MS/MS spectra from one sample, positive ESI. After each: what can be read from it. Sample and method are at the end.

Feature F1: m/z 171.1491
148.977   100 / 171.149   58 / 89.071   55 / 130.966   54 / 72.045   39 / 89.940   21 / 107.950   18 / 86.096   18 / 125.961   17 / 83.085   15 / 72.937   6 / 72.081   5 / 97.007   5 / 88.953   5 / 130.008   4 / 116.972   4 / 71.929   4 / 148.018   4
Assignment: Tentative composition C9H19N2O+. Some main peaks are unassigned, so the spectrum may be mixed. It comes off at 122 s.

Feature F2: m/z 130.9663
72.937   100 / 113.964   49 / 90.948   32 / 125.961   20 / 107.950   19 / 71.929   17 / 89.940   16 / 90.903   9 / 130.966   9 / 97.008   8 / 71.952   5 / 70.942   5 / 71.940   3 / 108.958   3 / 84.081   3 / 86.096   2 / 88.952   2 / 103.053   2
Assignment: Reads as inorganic or metal-containing ion. It comes off at 127 s.

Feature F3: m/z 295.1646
295.164   100 <C15H23N2O4+ precursor> / 195.112   29 <C10H15N2O2+> / 101.060   13 <C5H9O2+> / 130.826   3 / 83.049   3 <C5H7O+> / 226.756   3 / 54.947   3 / 66.999   2 / 69.056   2 / 55.055   2 <C4H7+>
Assignment: Ion C15H23N2O4+, likely [M+H]+ of C15H22N2O4; structure open. It comes off at 126 s.

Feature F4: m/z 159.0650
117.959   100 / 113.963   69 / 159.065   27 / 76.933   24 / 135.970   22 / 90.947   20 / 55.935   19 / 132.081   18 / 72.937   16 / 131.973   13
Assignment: Reads as inorganic or metal-containing ion. It comes off at 111 s.

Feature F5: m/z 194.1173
194.117   100 <C11H16NO2+ precursor> / 135.044   68 <C8H7O2+ (loss of C3H9N)> / 58.065   21 <C3H8N+> / 107.049   2 / 71.952   2 / 111.968   1 / 180.008   1 / 69.083   1
Assignment: [M]+ of C11H16NO2; best candidate, uncertain: (4-carboxyphenyl)methyl-trimethylazanium, C[N+](C)(C)Cc1ccc(C(=O)O)cc1. It comes off at 112 s.
Chance of each structure for C11H16NO2 [M]+: (4-carboxyphenyl)methyl-trimethylazanium, C[N+](C)(C)Cc1ccc(C(=O)O)cc1, p=58%; (3-carboxyphenyl)methyl-trimethylazanium, C[N+](C)(C)Cc1cccc(C(=O)O)c1, p=6%; something else, p=36%

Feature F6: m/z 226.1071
226.107   100 <C11H16NO4+ precursor> / 126.055   68 <C6H8NO2+> / 157.061   35 / 101.060   23 <C5H9O2+> / 55.055   12 <C4H7+> / 90.977   10 / 203.937   6 / 62.083   5
Assignment: Tentative composition C11H16NO4+. It comes off at 104 s.
Chance of each structure for C11H15NO4 [M+H]+: 5-(3-hydroxy-2-methyl-4-oxo-1-pyridinyl)pentanoic acid, Cc1c(O)c(=O)ccn1CCCCC(=O)O, p=35%; something else, p=65%

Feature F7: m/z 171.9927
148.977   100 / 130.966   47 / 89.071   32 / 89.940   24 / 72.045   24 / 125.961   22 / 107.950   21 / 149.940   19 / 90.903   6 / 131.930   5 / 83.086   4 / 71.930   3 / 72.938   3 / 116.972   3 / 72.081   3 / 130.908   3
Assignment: Reads as inorganic or metal-containing ion. It comes off at 105 s.

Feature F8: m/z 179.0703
179.070   100 <C10H11O3+ precursor> / 123.044   25 <C7H7O2+ (loss of C3H4O)> / 161.060   13 <C10H9O2+ (loss of H2O)> / 56.965   10 / 119.049   8 <C8H7O+ (loss of C2H4O2)> / 151.075   7 <C9H11O2+ (loss of CO)> / 137.060   5 <C8H9O2+ (loss of C2H2O)> / 155.975   5 / 116.002   5 / 97.991   3 / 58.066   2 / 91.054   2 <C7H7+ (loss of C3H4O3)> / 164.039   2 / 133.065   1 <C9H9O+ (loss of CH2O2)> / 134.012   1 / 60.960   1
Assignment: Ion C10H11O3+, likely [M+H]+ of C10H10O3; structure open. It comes off at 132 s.
Chance of each structure for C10H10O3 [M+H]+: 5,6-dihydroxy-2-methyl-2,3-dihydroinden-1-one, CC1Cc2cc(O)c(O)cc2C1=O, p=9%; Coniferyl aldehyde, COc1cc(C=CC=O)ccc1O, p=5%; something else, p=86%

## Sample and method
Organism or sample type: Rattus
MS platform: Q Exactive
Preparation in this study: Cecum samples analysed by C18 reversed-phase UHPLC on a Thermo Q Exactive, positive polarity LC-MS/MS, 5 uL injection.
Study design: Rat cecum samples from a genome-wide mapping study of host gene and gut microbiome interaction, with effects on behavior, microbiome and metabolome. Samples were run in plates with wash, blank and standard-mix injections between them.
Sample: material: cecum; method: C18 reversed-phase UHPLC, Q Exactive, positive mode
Project: SEED - Rat Cecum
Repository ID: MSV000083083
